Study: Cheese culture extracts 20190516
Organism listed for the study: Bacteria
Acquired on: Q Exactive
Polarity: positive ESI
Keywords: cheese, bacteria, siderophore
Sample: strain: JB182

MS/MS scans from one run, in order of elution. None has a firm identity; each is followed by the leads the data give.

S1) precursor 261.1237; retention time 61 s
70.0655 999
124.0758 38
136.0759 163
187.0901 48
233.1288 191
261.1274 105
Likely cyclo(tyrosyl-prolyl), O=C1NC(Cc2ccc(O)cc2)C(=O)N2CCCC12 or a close isomer (C14H16N2O3, [M+H]+).
Candidates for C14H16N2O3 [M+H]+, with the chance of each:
  cyclo(tyrosyl-prolyl), O=C1NC(Cc2ccc(O)cc2)C(=O)N2CCCC12: 79%
  O=C1NC2CCCN(C2=O)C1Cc1ccc(O)cc1: 3%
  something else: 18%
Peak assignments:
  70.0655 C4H8N+ loss of C10H9NO3
  136.0759 C8H10NO+ loss of C6H7NO2
  233.1288 C13H17N2O2+ loss of CO

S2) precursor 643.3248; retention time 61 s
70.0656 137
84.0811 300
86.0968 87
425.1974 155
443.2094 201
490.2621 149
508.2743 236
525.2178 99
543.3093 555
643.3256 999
Low-mass fragments fit 86.0968 C5H12N+, 84.0811 C5H10N+, 70.0656 C4H8N+. Commonly read as 86.0968 (leucine or isoleucine immonium), 84.0811 (lysine or pipecolate immonium), 70.0656 (proline immonium), though other structures fit.

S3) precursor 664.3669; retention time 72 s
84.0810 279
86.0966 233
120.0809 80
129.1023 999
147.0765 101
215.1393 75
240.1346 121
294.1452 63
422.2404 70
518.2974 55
[M+H]+ of C31H49N7O9; a weak lead is CCC(C)C(N)C(=O)NC(CCC(=O)O)C(=O)NC(CCCCN)C(=O)NC(Cc1ccccc1)C(=O)NC(CCC(N)=O)C(=O)O or something close to it.
Candidates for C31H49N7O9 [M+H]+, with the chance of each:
  CCC(C)C(N)C(=O)NC(CCC(=O)O)C(=O)NC(CCCCN)C(=O)NC(Cc1ccccc1)C(=O)NC(CCC(N)=O)C(=O)O: 38%
  something else: 62%
Peak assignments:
  84.0810 C5H10N+
  86.0966 C5H12N+
  120.0809 C8H10N+
  129.1023 C6H13N2O+
  147.0765 C5H11N2O3+
  215.1393 C10H19N2O3+
  240.1346 C11H18N3O3+
  294.1452 C14H20N3O4+
  518.2974 C26H40N5O6+ loss of C5H10N2O3

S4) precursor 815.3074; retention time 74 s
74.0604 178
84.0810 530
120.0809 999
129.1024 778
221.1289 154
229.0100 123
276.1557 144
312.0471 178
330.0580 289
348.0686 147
Low-mass fragments fit 129.1024 C6H13N2O+, 120.0809 C8H10N+, 84.0810 C5H10N+, 74.0604 C3H8NO+. Commonly read as 120.0809 (phenylalanine immonium), 84.0810 (lysine or pipecolate immonium), though other structures fit.

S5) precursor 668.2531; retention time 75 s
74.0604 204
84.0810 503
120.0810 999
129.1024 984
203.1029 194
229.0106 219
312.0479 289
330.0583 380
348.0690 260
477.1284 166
Low-mass fragments fit 129.1024 C6H13N2O+, 120.0810 C8H10N+, 84.0810 C5H10N+, 74.0604 C3H8NO+. Commonly read as 120.0810 (phenylalanine immonium), 84.0810 (lysine or pipecolate immonium), though other structures fit.

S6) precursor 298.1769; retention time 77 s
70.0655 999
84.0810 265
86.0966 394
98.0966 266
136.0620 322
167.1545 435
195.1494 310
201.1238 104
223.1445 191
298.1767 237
C14H24N3O4+; most likely C14H23N3O4 as [M+H]+. No structure assigned.
Peak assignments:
  70.0655 C4H8N+
  84.0810 C5H10N+
  86.0966 C5H12N+
  98.0966 C6H12N+
  167.1545 C10H19N2+ loss of C4H5NO4
  195.1494 C11H19N2O+ loss of C3H5NO3
  201.1238 C9H17N2O3+ loss of C5H7NO
  223.1445 C12H19N2O2+ loss of C2H5NO2
  298.1767 C14H24N3O4+ (precursor)

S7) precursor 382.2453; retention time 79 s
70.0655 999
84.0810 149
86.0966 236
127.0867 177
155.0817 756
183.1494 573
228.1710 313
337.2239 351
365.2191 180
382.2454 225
[M+H]+ of C18H31N5O4; a weak lead is CC(C)CC(NC(=O)C1CCCN1)C(=O)NCC(=O)N1CCCC1C(N)=O or something close to it.
Peak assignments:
  70.0655 C4H8N+
  84.0810 C5H10N+
  86.0966 C5H12N+
  127.0867 C6H11N2O+
  155.0817 C7H11N2O2+
  183.1494 C10H19N2O+ loss of C8H13N3O3
  228.1710 C11H22N3O2+ loss of C7H10N2O2
  337.2239 C17H29N4O3+ loss of CH3NO
  365.2191 C18H29N4O4+ loss of NH3
  382.2454 C18H32N5O4+ (precursor)

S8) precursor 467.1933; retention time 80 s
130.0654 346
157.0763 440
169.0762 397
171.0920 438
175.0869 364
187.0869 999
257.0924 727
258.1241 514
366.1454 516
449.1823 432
C24H27N4O6+; most likely C24H26N4O6 as [M+H]+. No structure assigned.
Peak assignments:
  130.0654 C9H8N+
  157.0763 C10H9N2+
  169.0762 C11H9N2+
  171.0920 C11H11N2+
  175.0869 C10H11N2O+
  187.0869 C11H11N2O+
  257.0924 C14H13N2O3+
  258.1241 C14H16N3O2+
  366.1454 C20H20N3O4+ loss of C4H7NO2
  449.1823 C24H25N4O5+ loss of H2O

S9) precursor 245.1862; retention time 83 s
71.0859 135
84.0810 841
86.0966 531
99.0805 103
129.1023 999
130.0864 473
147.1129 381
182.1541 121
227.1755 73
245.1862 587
[M+H]+ of C12H24N2O3; best candidate, uncertain: 6-amino-2-(hexanoylamino)hexanoic acid, CCCCCC(=O)NC(CCCCN)C(=O)O.
Candidates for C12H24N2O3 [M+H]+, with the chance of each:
  6-amino-2-(hexanoylamino)hexanoic acid, CCCCCC(=O)NC(CCCCN)C(=O)O: 63%
  2-amino-6-(hexanoylamino)hexanoic acid, CCCCCC(=O)NCCCCC(N)C(=O)O: 5%
  something else: 32%
Peak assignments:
  71.0859 C5H11+ loss of C7H14N2O3
  84.0810 C5H10N+ loss of C7H15NO3
  86.0966 C5H12N+ loss of C7H13NO3
  99.0805 C6H11O+ loss of C6H14N2O2
  129.1023 C6H13N2O+ loss of C6H12O2
  130.0864 C6H12NO2+ loss of C6H13NO
  147.1129 C6H15N2O2+ loss of C6H10O
  182.1541 C11H20NO+ loss of CH5NO2
  227.1755 C12H23N2O2+ loss of H2O
  245.1862 C12H25N2O3+ (precursor)

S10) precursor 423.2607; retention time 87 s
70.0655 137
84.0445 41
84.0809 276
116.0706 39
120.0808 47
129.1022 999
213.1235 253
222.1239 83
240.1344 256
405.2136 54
Ion formula probably C21H35N4O5+.
Peak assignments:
  70.0655 C4H8N+
  84.0445 C4H6NO+
  84.0809 C5H10N+
  120.0808 C8H10N+
  129.1022 C6H13N2O+
  213.1235 C10H17N2O3+
  222.1239 C11H16N3O2+
  240.1344 C11H18N3O3+ loss of C10H17NO2

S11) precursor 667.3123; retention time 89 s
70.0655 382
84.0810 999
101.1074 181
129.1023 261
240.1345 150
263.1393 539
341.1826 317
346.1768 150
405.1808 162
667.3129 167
Low-mass fragments fit 129.1023 C6H13N2O+, 101.1074 C5H13N2+, 84.0810 C5H10N+, 70.0655 C4H8N+. Commonly read as 84.0810 (lysine or pipecolate immonium), 70.0655 (proline immonium), though other structures fit.

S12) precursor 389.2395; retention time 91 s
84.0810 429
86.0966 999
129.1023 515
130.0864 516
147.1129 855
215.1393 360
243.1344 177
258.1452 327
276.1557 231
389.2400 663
[M+H]+ of C17H32N4O6; a weak lead is glutamylleucyllysine, CC(C)CC(NC(=O)C(N)CCC(=O)O)C(=O)NC(CCCCN)C(=O)O or something close to it.
Candidates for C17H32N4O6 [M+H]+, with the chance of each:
  glutamylleucyllysine, CC(C)CC(NC(=O)C(N)CCC(=O)O)C(=O)NC(CCCCN)C(=O)O: 21%
  leucylglutamyllysine, CC(C)CC(N)C(=O)NC(CCC(=O)O)C(=O)NC(CCCCN)C(=O)O: 9%
  glutamylisoleucyllysine, CCC(C)C(NC(=O)C(N)CCC(=O)O)C(=O)NC(CCCCN)C(=O)O: 6%
  IEK, CCC(C)C(N)C(=O)NC(CCC(=O)O)C(=O)NC(CCCCN)C(=O)O: 4%
  something else: 60%
Peak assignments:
  84.0810 C5H10N+
  86.0966 C5H12N+
  129.1023 C6H13N2O+
  130.0864 C6H12NO2+
  147.1129 C6H15N2O2+
  215.1393 C10H19N2O3+ loss of C7H14N2O3
  243.1344 C11H19N2O4+ loss of C6H14N2O2
  258.1452 C11H20N3O4+ loss of C6H13NO2
  276.1557 C11H22N3O5+ loss of C6H11NO
  389.2400 C17H33N4O6+ (precursor)

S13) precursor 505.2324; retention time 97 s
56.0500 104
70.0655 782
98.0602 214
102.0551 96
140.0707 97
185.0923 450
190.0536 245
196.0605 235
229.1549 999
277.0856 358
C21H37N4O8S+; most likely C21H36N4O8S as [M+H]+. No structure assigned.
Peak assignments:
  56.0500 C3H6N+
  70.0655 C4H8N+
  98.0602 C5H8NO+
  102.0551 C4H8NO2+
  140.0707 C7H10NO2+
  185.0923 C8H13N2O3+
  190.0536 C7H12NO3S+
  196.0605 C9H10NO4+
  229.1549 C11H21N2O3+

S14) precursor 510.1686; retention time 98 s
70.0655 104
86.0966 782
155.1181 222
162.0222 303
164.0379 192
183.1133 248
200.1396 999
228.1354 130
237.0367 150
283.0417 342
Low-mass fragments fit 155.1181 C8H15N2O+, 86.0966 C5H12N+, 70.0655 C4H8N+. Commonly read as 86.0966 (leucine or isoleucine immonium), though other structures fit.

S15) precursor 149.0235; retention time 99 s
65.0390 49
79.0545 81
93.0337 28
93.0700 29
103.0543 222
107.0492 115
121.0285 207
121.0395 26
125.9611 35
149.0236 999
Ion formula C8H5O3+; adduct and structure open.

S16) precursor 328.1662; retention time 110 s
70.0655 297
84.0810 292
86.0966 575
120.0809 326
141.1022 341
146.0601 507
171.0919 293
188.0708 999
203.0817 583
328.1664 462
Ion formula probably C18H22N3O3+.
Peak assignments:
  70.0655 C4H8N+
  84.0810 C5H10N+
  86.0966 C5H12N+
  120.0809 C8H10N+
  141.1022 C7H13N2O+ loss of C11H9NO2
  146.0601 C9H8NO+ loss of C9H14N2O2
  171.0919 C11H11N2+ loss of C7H11NO3
  188.0708 C11H10NO2+ loss of C7H12N2O
  203.0817 C11H11N2O2+ loss of C7H11NO
  328.1664 C18H22N3O3+ (precursor)

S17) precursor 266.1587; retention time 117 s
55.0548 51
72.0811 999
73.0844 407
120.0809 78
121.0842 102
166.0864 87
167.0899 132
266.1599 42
Low-mass fragments fit 120.0809 C8H10N+, 72.0811 C4H10N+, 55.0548 C4H7+.

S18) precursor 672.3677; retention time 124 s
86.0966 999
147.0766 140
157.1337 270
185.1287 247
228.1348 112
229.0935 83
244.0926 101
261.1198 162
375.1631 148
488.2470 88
Low-mass fragments fit 157.1337 C8H17N2O+, 147.0766 C5H11N2O3+, 86.0966 C5H12N+. Formula candidates: C28H50N9O10+ 0.16.

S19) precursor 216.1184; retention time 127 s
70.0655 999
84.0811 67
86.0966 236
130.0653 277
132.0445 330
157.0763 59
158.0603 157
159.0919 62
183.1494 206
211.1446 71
Low-mass fragments fit 86.0966 C5H12N+, 84.0811 C5H10N+, 70.0655 C4H8N+. Commonly read as 86.0966 (leucine or isoleucine immonium), 70.0655 (proline immonium), though other structures fit.

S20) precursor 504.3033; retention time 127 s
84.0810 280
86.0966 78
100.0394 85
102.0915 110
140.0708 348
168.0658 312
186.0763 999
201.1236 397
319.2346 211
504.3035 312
Low-mass fragments fit 168.0658 C8H10NO3+, 140.0708 C7H10NO2+, 102.0915 C5H12NO+, 100.0394 C4H6NO2+, 86.0966 C5H12N+, 84.0810 C5H10N+. Commonly read as 84.0810 (lysine or pipecolate immonium), though other structures fit.

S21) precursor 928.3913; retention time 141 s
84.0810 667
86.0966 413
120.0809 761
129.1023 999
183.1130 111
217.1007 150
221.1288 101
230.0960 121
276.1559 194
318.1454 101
Low-mass fragments fit 129.1023 C6H13N2O+, 120.0809 C8H10N+, 86.0966 C5H12N+, 84.0810 C5H10N+. Commonly read as 120.0809 (phenylalanine immonium), 86.0966 (leucine or isoleucine immonium), 84.0810 (lysine or pipecolate immonium), though other structures fit.

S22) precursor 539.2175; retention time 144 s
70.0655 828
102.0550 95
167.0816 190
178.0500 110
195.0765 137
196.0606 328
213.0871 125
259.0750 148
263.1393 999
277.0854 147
Low-mass fragments fit 167.0816 C8H11N2O2+, 102.0550 C4H8NO2+, 70.0655 C4H8N+. Commonly read as 70.0655 (proline immonium), though other structures fit. Formula candidates: C32H31N2O6+ 0.31.

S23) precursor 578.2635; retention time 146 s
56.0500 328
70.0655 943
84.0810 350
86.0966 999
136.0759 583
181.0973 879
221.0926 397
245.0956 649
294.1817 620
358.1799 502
Low-mass fragments fit 136.0759 C8H10NO+, 86.0966 C5H12N+, 84.0810 C5H10N+, 70.0655 C4H8N+, 56.0500 C3H6N+. Commonly read as 136.0759 (tyrosine immonium), 86.0966 (leucine or isoleucine immonium), 84.0810 (lysine or pipecolate immonium), though other structures fit.

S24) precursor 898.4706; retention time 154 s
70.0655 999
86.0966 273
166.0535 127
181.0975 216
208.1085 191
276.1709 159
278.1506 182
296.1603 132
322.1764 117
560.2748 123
Low-mass fragments fit 86.0966 C5H12N+, 70.0655 C4H8N+. Commonly read as 86.0966 (leucine or isoleucine immonium), 70.0655 (proline immonium), though other structures fit.

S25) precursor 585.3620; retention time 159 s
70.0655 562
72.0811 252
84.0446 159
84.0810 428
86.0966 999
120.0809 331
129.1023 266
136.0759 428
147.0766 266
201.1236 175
[M+H]+ of C27H48N6O8; a weak lead is dehydroxynocardamine, O=C1CCC(O)=NCCCCCN=C(O)CCC(O)=NCCCCCN(O)C(=O)CCC(O)=NCCCCCN1O or something close to it. This scan alone may not settle the call.
Candidates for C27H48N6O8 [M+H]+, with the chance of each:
  dehydroxynocardamine, O=C1CCC(O)=NCCCCCN=C(O)CCC(O)=NCCCCCN(O)C(=O)CCC(O)=NCCCCCN1O: 39%
  something else: 61%
Peak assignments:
  70.0655 C4H8N+
  72.0811 C4H10N+
  84.0446 C4H6NO+
  84.0810 C5H10N+
  86.0966 C5H12N+
  120.0809 C8H10N+
  129.1023 C6H13N2O+
  136.0759 C8H10NO+
  147.0766 C5H11N2O3+
  201.1236 C9H17N2O3+

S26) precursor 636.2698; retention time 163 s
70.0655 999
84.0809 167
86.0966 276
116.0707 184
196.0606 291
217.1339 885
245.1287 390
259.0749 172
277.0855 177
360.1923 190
C29H42N5O9S+; most likely C29H41N5O9S as [M+H]+. No structure assigned.
Candidates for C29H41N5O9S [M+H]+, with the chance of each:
  CS(=O)CCC(NC(=O)C(N)CCC(=O)O)C(=O)N1CCCC1C(=O)NC(Cc1ccccc1)C(=O)N1CCCC1C(=O)O (in silico): 15%
  something else: 85%
Peak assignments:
  70.0655 C4H8N+
  84.0809 C5H10N+
  86.0966 C5H12N+
  116.0707 C5H10NO2+
  196.0606 C9H10NO4+
  217.1339 C13H17N2O+
  245.1287 C14H17N2O2+

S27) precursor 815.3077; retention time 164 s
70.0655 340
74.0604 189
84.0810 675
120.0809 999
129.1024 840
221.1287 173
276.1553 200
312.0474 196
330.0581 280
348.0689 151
Low-mass fragments fit 129.1024 C6H13N2O+, 120.0809 C8H10N+, 84.0810 C5H10N+, 74.0604 C3H8NO+, 70.0655 C4H8N+. Commonly read as 120.0809 (phenylalanine immonium), 84.0810 (lysine or pipecolate immonium), 70.0655 (proline immonium), though other structures fit.

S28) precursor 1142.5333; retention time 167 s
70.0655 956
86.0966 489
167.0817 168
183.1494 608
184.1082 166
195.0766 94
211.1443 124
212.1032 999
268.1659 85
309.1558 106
Low-mass fragments fit 167.0817 C8H11N2O2+, 86.0966 C5H12N+, 70.0655 C4H8N+. Commonly read as 86.0966 (leucine or isoleucine immonium), 70.0655 (proline immonium), though other structures fit.

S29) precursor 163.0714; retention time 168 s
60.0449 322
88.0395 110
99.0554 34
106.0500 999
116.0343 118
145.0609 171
Likely Glycyl-serine, NCC(=O)NC(CO)C(=O)O or a close isomer (C5H10N2O4, [M+H]+).
Candidates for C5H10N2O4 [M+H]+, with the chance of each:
  Glycyl-serine, NCC(=O)NC(CO)C(=O)O: 78%
  something else: 22%
Peak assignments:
  60.0449 C2H6NO+ loss of C3H5NO3
  88.0395 C3H6NO2+ loss of C2H5NO2
  106.0500 C3H8NO3+ loss of C2H3NO
  116.0343 C4H6NO3+ loss of CH5NO
  145.0609 C5H9N2O3+ loss of H2O

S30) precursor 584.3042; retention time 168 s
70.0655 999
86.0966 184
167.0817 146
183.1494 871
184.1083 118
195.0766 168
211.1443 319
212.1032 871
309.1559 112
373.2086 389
Ion formula probably C25H42N7O9+. This ion alone may not settle the call.
Peak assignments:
  70.0655 C4H8N+
  86.0966 C5H12N+
  167.0817 C8H11N2O2+
  183.1494 C10H19N2O+
  184.1083 C8H14N3O2+
  195.0766 C9H11N2O3+
  211.1443 C11H19N2O2+
  212.1032 C9H14N3O3+
  309.1559 C14H21N4O4+
  373.2086 C16H29N4O6+

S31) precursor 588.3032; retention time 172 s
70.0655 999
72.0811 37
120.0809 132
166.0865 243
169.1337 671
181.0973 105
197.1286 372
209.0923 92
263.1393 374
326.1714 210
[M+H]+ of C29H41N5O8; a weak lead is CC(C)C(NC(=O)C1CCCN1)C(=O)NC(CCC(=O)O)C(=O)N1CCCC1C(=O)NC(Cc1ccccc1)C(=O)O or something close to it.
Candidates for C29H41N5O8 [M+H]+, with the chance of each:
  CC(C)C(NC(=O)C1CCCN1)C(=O)NC(CCC(=O)O)C(=O)N1CCCC1C(=O)NC(Cc1ccccc1)C(=O)O: 39%
  CC(C)C(N)C(=O)N1CCCC1C(=O)NC(CCC(=O)O)C(=O)N1CCCC1C(=O)NC(Cc1ccccc1)C(=O)O (in silico): 6%
  something else: 55%
Peak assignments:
  70.0655 C4H8N+
  120.0809 C8H10N+
  166.0865 C9H12NO2+
  169.1337 C9H17N2O+
  181.0973 C9H13N2O2+
  197.1286 C10H17N2O2+
  209.0923 C10H13N2O3+
  263.1393 C14H19N2O3+
  326.1714 C15H24N3O5+

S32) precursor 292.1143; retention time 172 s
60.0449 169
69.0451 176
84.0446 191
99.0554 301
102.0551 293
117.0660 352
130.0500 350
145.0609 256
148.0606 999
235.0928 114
[M+H]+ of C10H17N3O7; a weak lead is Gly-Ser-Glu, NCC(=O)NC(CO)C(=O)NC(CCC(=O)O)C(=O)O or something close to it.
Candidates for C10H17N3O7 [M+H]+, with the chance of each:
  Gly-Ser-Glu, NCC(=O)NC(CO)C(=O)NC(CCC(=O)O)C(=O)O: 51%
  something else: 49%
Peak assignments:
  60.0449 C2H6NO+
  69.0451 C3H5N2+
  84.0446 C4H6NO+
  99.0554 C4H7N2O+ loss of C6H11NO6
  102.0551 C4H8NO2+ loss of C6H10N2O5
  117.0660 C4H9N2O2+ loss of C6H9NO5
  130.0500 C5H8NO3+ loss of C5H10N2O4
  145.0609 C5H9N2O3+ loss of C5H9NO4
  148.0606 C5H10NO4+ loss of C5H8N2O3
  235.0928 C8H15N2O6+ loss of C2H3NO

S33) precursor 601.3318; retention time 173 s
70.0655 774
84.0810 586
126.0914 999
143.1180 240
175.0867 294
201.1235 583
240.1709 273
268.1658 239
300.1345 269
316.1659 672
Low-mass fragments fit 143.1180 C7H15N2O+, 126.0914 C7H12NO+, 84.0810 C5H10N+, 70.0655 C4H8N+. Commonly read as 84.0810 (lysine or pipecolate immonium), 70.0655 (proline immonium), though other structures fit. Formula candidates: C25H45N8O9+ 0.12.

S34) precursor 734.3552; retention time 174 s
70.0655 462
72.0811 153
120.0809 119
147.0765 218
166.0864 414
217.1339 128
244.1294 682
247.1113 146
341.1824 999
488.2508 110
C34H52N7O9S+; most likely C34H51N7O9S as [M+H]+. No structure assigned.
Peak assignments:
  70.0655 C4H8N+
  72.0811 C4H10N+
  120.0809 C8H10N+
  147.0765 C5H11N2O3+
  217.1339 C13H17N2O+
  244.1294 C10H18N3O4+
  341.1824 C15H25N4O5+
